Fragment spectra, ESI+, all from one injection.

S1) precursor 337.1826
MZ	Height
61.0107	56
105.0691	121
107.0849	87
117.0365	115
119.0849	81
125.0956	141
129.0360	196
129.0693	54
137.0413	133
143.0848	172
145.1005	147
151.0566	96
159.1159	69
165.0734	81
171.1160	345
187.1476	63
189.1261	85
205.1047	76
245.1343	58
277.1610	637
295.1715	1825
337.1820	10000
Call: Ion formula probably C19H29O3S+. Estimated probability 0.82. Observed at 313 s.
Annotated peaks: 105.0691 = C8H9+; 107.0849 = C8H11+; 117.0365 = C5H9OS+; 119.0849 = C9H11+; 125.0956 = C8H13O+; 129.0360 = C6H9OS+; 137.0413 = C8H9S+; 143.0848 = C11H11+; 145.1005 = C11H13+; 151.0566 = C9H11S+; 165.0734 = C10H13S+; 171.1160 = C13H15+; 189.1261 = C13H17O+; 205.1047 = C13H17S+; 277.1610 = C17H25OS+; 295.1715 = C17H27O2S+; 337.1820 = C19H29O3S+ precursor

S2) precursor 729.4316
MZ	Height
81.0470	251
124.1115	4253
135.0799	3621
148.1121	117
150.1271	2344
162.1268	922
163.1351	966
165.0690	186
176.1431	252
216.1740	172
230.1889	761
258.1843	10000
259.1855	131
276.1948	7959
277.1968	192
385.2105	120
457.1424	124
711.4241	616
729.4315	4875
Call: Candidate ion formulas, none certain: C40H61N2O10+ 0.61. If right, neutral C40H60N2O10, [M+H]+. Assuming C40H61N2O10+: assigned ions: 276.1948 C17H26NO2+, 258.1843 C17H24NO+, 230.1889 C16H24N+, 162.1268 C11H16N+, 150.1271 C10H16N+, 135.0799 C9H11O+, 124.1115 C8H14N+. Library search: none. Observed at 314 s.

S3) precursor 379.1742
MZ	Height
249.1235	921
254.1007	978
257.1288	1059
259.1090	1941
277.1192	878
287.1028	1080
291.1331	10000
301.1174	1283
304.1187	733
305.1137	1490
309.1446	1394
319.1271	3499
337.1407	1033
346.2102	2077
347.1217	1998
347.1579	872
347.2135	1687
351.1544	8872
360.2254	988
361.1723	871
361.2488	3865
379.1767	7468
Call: Ion formula probably C20H27O7+. A better scan would help confirm this. Observed at 317 s.

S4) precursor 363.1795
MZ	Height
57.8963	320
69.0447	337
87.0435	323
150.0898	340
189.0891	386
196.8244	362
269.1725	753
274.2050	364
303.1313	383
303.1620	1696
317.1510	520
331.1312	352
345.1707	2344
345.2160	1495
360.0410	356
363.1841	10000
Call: Ion formula probably C20H27O6+. Observed at 319 s.

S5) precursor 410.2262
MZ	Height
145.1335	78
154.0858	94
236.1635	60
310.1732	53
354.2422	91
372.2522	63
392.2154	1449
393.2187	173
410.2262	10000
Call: Precursor loses H2O to 392.2154. By mass alone: 154.0858 C8H12NO2+, 145.1335 C7H17N2O+. Formula: undetermined. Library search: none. Observed at 323 s.

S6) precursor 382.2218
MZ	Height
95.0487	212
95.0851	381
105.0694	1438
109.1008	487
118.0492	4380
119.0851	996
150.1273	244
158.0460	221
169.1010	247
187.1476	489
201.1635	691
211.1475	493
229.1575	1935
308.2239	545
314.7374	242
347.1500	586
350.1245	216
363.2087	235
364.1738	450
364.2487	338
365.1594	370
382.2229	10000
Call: Ion formula probably C20H32NO6+. Estimated probability 0.71. Observed at 324 s.
Annotated peaks: 95.0487 = C6H7O+; 95.0851 = C7H11+; 105.0694 = C8H9+; 109.1008 = C8H13+; 118.0492 = C4H8NO3+; 119.0851 = C9H11+; 150.1273 = C10H16N+; 169.1010 = C13H13+; 187.1476 = C14H19+; 201.1635 = C15H21+; 229.1575 = C16H21O+; 382.2229 = C20H32NO6+ precursor

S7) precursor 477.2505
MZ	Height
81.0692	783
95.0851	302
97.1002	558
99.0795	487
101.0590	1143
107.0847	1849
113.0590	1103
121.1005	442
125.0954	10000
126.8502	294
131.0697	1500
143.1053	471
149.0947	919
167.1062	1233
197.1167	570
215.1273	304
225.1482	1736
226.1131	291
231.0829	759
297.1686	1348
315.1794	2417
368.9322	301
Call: By mass alone: 167.1062 C10H15O2+, 131.0697 C6H11O3+, 125.0954 C8H13O+, 113.0590 C6H9O2+, 107.0847 C8H11+, 101.0590 C5H9O2+, 81.0692 C6H9+. Candidate ion formulas, none certain: C23H41O8S+ 0.10. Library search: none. Observed at 325 s.

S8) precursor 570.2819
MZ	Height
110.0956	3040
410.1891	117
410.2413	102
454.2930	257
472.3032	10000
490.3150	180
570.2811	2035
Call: Precursor loses H3PO4 to 472.3032. By mass alone: 110.0956 C7H12N+. Candidate ion formulas, none certain: C30H45KNO7+ 0.09. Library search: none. Observed at 329 s.

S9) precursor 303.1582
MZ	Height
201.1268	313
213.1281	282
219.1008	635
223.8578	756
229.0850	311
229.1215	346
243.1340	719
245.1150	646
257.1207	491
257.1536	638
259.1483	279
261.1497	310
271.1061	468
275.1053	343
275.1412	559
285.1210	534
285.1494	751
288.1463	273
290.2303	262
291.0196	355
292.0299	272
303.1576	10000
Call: Ion formula probably C18H23O4+. Observed at 334 s.

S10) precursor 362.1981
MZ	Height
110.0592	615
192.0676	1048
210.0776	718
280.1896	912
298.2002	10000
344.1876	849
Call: Candidate ion formulas, none certain: C17H32NO5S+ 0.76. If right, neutral C17H31NO5S, [M+H]+. Assuming C17H32NO5S+: assigned ions: 344.1876 C17H30NO4S+, 298.2002 C16H28NO4+, 280.1896 C16H26NO3+, 192.0676 C7H14NO3S+, 110.0592 C6H8NO+. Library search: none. Observed at 339 s.

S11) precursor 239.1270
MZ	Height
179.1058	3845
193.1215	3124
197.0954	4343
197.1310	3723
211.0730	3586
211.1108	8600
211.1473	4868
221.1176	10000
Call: The ion is C13H19O4+. A better scan would help confirm this. Observed at 340 s.

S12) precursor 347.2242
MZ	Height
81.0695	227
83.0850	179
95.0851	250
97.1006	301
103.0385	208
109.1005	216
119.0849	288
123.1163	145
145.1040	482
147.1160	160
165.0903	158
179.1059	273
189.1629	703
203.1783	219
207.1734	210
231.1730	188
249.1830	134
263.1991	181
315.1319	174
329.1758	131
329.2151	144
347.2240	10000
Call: By mass alone: 147.1160 C11H15+, 123.1163 C9H15+, 119.0849 C9H11+, 109.1005 C8H13+, 103.0385 C4H7O3+, 97.1006 C7H13+, 95.0851 C7H11+, 83.0850 C6H11+, 81.0695 C6H9+. Candidate ion formulas, none certain: C18H35O4S+ 0.45. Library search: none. Observed at 341 s.

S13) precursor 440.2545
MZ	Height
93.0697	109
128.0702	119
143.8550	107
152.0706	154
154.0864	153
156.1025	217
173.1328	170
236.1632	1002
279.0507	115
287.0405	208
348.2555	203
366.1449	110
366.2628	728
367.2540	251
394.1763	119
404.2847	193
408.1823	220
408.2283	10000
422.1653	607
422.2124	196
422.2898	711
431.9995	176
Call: Precursor loses CH4O to 408.2283. Candidate ion formulas, none certain: C23H39NO5P+ 0.24. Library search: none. Observed at 344 s.

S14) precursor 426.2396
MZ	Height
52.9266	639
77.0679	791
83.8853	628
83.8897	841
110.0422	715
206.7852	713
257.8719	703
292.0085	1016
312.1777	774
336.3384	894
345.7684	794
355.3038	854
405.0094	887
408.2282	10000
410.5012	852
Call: Likely CC(=CCC1CCCC2(CCCC2C(C)C=CC(O)C=C(Cl)CCO)N1)C(=O)O (C23H36ClNO4, [M+H]+). Estimated probability 0.70. Observed at 354 s.
Possible structures for C23H36ClNO4 [M+H]+ (probability): CC(=CCC1CCCC2(CCCC2C(C)C=CC(O)C=C(Cl)CCO)N1)C(=O)O 0.70; other 0.30
Annotated peaks: 408.2282 = C23H35ClNO3+

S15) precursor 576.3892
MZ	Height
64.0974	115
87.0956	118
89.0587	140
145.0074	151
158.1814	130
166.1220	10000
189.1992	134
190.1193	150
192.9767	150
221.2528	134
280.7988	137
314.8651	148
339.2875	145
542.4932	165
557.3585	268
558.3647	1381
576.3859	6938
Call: Ion formula probably C33H54NO7+. A better scan would help confirm this. Estimated probability 0.73. Observed at 356 s.
Annotated peaks: 166.1220 = C10H16NO+; 576.3859 = C33H54NO7+ precursor

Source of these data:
Source given for the study: environmental samples
Instrument: LTQ Orbitrap Elite
Setting: coastal pier, diel sampling
Extract: PPL solid-phase extraction
Method: positive mode DDA LC-MS/MS, LTQ Orbitrap Elite
Material: seawater dissolved organic matter
Study: Scripps Diel Pier Study 2022 DOM Positive Mode
Tags: DOM, Non-targeted LC-MS/MS, marine, diel
